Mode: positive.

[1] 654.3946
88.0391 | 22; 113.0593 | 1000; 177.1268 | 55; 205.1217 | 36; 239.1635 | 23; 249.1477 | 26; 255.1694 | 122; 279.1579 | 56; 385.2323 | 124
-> Tentative composition C33H56N3O10+. It comes off at 5.5 min.
Fragment ions: 113.0593 = C6H9O2+; 177.1268 = C12H17O+; 255.1694 = C13H23N2O3+; 279.1579 = C16H23O4+; 385.2323 = C19H33N2O6+

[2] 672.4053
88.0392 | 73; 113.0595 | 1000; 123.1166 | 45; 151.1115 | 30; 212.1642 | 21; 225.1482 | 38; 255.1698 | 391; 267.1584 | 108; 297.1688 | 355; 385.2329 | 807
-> Tentative composition C33H58N3O11+. It comes off at 5.1 min.
Fragment ions: 88.0392 = C3H6NO2+; 113.0595 = C6H9O2+; 123.1166 = C9H15+; 255.1698 = C13H23N2O3+; 267.1584 = C15H23O4+; 297.1688 = C16H25O5+; 385.2329 = C19H33N2O6+

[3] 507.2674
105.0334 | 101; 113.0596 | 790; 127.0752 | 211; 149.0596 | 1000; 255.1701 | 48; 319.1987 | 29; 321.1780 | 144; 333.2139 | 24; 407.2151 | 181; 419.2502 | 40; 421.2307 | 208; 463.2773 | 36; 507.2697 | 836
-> Likely formula C24H40N2O8 ([M+Na]+, ion C24H40N2NaO8+). A better scan would help confirm this. It comes off at 5.0 min.
Ranked candidates for C24H40N2O8 [M+Na]+: C=C(C)C(=O)OCCCOC(=O)NCCC(C)(C)CC(C)CNC(=O)OCCOC(=O)C(=C)C (in silico) (8%); C=C(C)C(=O)OCCOC(=O)NCC(C)CC(C)(C)CCNC(=O)OCC(C)OC(=O)C(=C)C (3%); C=C(C)C(=O)OCCOC(=O)NCCCCCCCCCCNC(=O)OCCOC(=O)C(=C)C (3%); not listed (86%)
Fragment ions: 105.0334 = C7H5O+; 113.0596 = C6H9O2+; 127.0752 = C7H11O2+; 149.0596 = C9H9O2+; 255.1701 = C13H23N2O3+; 321.1780 = C15H26N2NaO4+; 507.2697 = C24H40N2NaO8+ (precursor)

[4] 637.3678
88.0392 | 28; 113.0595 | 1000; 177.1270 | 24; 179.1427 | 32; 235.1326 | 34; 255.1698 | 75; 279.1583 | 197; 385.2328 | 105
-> Likely formula C33H52N2O10 ([M+H]+, ion C33H53N2O10+). A better scan would help confirm this. It comes off at 5.5 min.
Fragment ions: 113.0595 = C6H9O2+; 255.1698 = C13H23N2O3+; 279.1583 = C16H23O4+; 385.2328 = C19H33N2O6+

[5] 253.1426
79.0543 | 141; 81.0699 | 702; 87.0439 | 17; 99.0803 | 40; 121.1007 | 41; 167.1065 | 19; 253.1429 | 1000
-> Likely formula C14H20O4 ([M+H]+, ion C14H21O4+). It comes off at 5.5 min.
Fragment ions: 79.0543 = C6H7+; 81.0699 = C6H9+; 99.0803 = C6H11O+; 121.1007 = C9H13+; 253.1429 = C14H21O4+ (precursor)

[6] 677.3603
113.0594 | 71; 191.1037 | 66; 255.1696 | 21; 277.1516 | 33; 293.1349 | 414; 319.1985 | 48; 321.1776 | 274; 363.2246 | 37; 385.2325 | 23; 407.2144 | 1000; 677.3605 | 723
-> Tentative composition C33H54N2NaO11+. Another ion of the same compound would help confirm this. It comes off at 5.3 min.
Fragment ions: 113.0594 = C6H9O2+; 191.1037 = C10H16NaO2+; 319.1985 = C16H28N2NaO3+; 321.1776 = C15H26N2NaO4+; 407.2144 = C19H32N2NaO6+; 677.3605 = C33H54N2NaO11+ (precursor)

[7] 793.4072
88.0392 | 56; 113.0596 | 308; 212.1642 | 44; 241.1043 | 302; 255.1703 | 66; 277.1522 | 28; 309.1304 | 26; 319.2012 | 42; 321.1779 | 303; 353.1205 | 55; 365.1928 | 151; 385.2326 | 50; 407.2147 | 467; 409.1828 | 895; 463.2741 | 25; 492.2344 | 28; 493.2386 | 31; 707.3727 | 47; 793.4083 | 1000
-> By mass alone: 113.0596 C6H9O2+, 88.0392 C3H6NO2+. It comes off at 5.7 min.

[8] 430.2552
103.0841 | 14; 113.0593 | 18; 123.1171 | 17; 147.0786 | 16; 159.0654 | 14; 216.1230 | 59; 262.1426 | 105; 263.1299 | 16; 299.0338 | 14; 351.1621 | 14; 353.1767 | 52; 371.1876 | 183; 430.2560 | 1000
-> Tentative composition C25H36NO5+. A better scan would help confirm this. It comes off at 5.8 min.

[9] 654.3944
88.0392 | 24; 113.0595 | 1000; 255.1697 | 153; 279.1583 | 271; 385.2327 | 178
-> Tentative composition C33H56N3O10+. It comes off at 5.6 min.
Fragment ions: 113.0595 = C6H9O2+; 255.1697 = C13H23N2O3+; 279.1583 = C16H23O4+; 385.2327 = C19H33N2O6+

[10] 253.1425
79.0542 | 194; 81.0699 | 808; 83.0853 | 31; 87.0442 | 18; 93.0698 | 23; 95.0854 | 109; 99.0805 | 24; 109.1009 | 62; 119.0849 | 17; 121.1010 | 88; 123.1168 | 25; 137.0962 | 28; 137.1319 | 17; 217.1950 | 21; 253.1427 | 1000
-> Likely formula C14H20O4 ([M+H]+, ion C14H21O4+). It comes off at 5.4 min.
Fragment ions: 79.0542 = C6H7+; 81.0699 = C6H9+; 95.0854 = C7H11+; 109.1009 = C8H13+; 121.1010 = C9H13+; 253.1427 = C14H21O4+ (precursor)

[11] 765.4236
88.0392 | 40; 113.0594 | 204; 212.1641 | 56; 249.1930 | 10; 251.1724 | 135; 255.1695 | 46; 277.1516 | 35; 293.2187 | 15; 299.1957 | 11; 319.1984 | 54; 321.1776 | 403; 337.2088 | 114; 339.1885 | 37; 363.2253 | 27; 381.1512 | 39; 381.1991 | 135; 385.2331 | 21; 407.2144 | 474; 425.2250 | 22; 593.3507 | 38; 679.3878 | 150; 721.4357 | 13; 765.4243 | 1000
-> By mass alone: 113.0594 C6H9O2+, 88.0392 C3H6NO2+. It comes off at 5.3 min.

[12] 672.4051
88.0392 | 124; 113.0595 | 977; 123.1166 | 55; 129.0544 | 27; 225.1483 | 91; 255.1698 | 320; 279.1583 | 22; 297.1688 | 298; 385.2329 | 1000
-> Tentative composition C33H58N3O11+. It comes off at 5.2 min.
Fragment ions: 88.0392 = C3H6NO2+; 113.0595 = C6H9O2+; 123.1166 = C9H15+; 225.1483 = C13H21O3+; 255.1698 = C13H23N2O3+; 297.1688 = C16H25O5+; 385.2329 = C19H33N2O6+

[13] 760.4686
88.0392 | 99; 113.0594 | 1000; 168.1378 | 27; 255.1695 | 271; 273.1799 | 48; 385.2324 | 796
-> By mass alone: 113.0594 C6H9O2+, 88.0392 C3H6NO2+. It comes off at 5.3 min.

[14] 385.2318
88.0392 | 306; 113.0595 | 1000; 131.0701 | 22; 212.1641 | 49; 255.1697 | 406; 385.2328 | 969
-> Tentatively C=C(C)C(=O)OCCOC(=O)NC1CC(C)(C)CC(C)(CNC(=O)OC)C1 or a related isomer (C19H32N2O6, [M+H]+). It comes off at 5.3 min.
Ranked candidates for C19H32N2O6 [M+H]+: C=C(C)C(=O)OCCOC(=O)NC1CC(C)(C)CC(C)(CNC(=O)OC)C1 (41%); C=C(C)C(=O)OCCOC(=O)NCC1(C)CC(NC(=O)OC)CC(C)(C)C1 (in silico) (8%); not listed (51%)
Fragment ions: 88.0392 = C3H6NO2+; 113.0595 = C6H9O2+; 212.1641 = C12H22NO2+; 255.1697 = C13H23N2O3+; 385.2328 = C19H33N2O6+ (precursor)

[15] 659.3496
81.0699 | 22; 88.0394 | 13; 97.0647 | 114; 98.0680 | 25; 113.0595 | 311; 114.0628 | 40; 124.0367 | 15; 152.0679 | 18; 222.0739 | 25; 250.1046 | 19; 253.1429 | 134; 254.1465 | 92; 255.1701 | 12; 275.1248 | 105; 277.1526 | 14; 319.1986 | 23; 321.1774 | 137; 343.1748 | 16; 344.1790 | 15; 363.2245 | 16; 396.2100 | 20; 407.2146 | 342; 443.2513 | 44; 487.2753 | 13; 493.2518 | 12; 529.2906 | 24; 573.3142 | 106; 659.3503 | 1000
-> Likely formula C33H52N2O10 ([M+Na]+, ion C33H52N2NaO10+). A better scan would help confirm this. It comes off at 5.6 min.
Fragment ions: 81.0699 = C6H9+; 97.0647 = C6H9O+; 113.0595 = C6H9O2+; 124.0367 = C4H7NNaO2+; 152.0679 = C6H11NNaO2+; 222.0739 = C9H13NNaO4+; 250.1046 = C11H17NNaO4+; 253.1429 = C14H21O4+; 275.1248 = C14H20NaO4+; 319.1986 = C16H28N2NaO3+; 321.1774 = C15H26N2NaO4+; 343.1748 = C17H27O7+; 363.2245 = C18H32N2NaO4+; 407.2146 = C19H32N2NaO6+; 659.3503 = C33H52N2NaO10+ (precursor)

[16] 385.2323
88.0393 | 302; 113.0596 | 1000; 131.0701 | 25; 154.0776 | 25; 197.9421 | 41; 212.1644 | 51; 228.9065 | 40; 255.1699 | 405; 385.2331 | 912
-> Tentatively C=C(C)C(=O)OCCOC(=O)NC1CC(C)(C)CC(C)(CNC(=O)OC)C1 or a related isomer (C19H32N2O6, [M+H]+). It comes off at 4.9 min.
Ranked candidates for C19H32N2O6 [M+H]+: C=C(C)C(=O)OCCOC(=O)NC1CC(C)(C)CC(C)(CNC(=O)OC)C1 (41%); C=C(C)C(=O)OCCOC(=O)NCC1(C)CC(NC(=O)OC)CC(C)(C)C1 (in silico) (8%); not listed (51%)
Fragment ions: 88.0393 = C3H6NO2+; 113.0596 = C6H9O2+; 212.1644 = C12H22NO2+; 255.1699 = C13H23N2O3+; 385.2331 = C19H33N2O6+ (precursor)

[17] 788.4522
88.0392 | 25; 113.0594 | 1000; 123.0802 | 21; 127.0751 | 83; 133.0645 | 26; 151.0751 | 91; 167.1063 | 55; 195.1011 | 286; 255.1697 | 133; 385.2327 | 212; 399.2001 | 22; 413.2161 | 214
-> By mass alone: 127.0751 C7H11O2+, 113.0594 C6H9O2+. It comes off at 5.5 min.

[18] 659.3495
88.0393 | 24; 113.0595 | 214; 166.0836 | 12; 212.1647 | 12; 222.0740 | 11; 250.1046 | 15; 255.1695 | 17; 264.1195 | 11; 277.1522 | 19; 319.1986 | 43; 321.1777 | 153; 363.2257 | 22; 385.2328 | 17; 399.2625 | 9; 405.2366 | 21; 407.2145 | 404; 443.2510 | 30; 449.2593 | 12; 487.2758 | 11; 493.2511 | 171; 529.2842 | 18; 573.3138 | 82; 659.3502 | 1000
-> Likely formula C33H52N2O10 ([M+Na]+, ion C33H52N2NaO10+). It comes off at 5.5 min.
Fragment ions: 88.0393 = C3H6NO2+; 113.0595 = C6H9O2+; 255.1695 = C13H23N2O3+; 277.1522 = C13H22N2NaO3+; 319.1986 = C16H28N2NaO3+; 321.1777 = C15H26N2NaO4+; 407.2145 = C19H32N2NaO6+; 443.2510 = C23H36N2NaO5+; 493.2511 = C23H38N2NaO8+; 659.3502 = C33H52N2NaO10+ (precursor)

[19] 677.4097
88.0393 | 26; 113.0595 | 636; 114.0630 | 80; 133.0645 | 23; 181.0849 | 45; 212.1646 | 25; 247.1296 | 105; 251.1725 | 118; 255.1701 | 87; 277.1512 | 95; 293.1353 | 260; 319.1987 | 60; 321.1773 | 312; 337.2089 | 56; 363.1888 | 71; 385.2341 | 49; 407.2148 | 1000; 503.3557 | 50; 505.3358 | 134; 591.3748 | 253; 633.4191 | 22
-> Tentative composition C33H58N4NaO9+. It comes off at 5.2 min.
Fragment ions: 113.0595 = C6H9O2+; 181.0849 = C10H13O3+; 251.1725 = C12H24N2NaO2+; 255.1701 = C13H23N2O3+; 363.1888 = C17H28N2NaO5+

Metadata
Organism or sample type: Homo sapiens
Mass spectrometer: Q Exactive
Study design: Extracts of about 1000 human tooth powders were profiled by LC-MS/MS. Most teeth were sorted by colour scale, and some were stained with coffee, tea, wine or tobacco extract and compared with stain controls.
Material: tooth powder
Extract: methanol-water (1:1)
Clinical group: no disease reported
Method: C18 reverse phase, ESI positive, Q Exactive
Data set: phase2 1000 teeth
MassIVE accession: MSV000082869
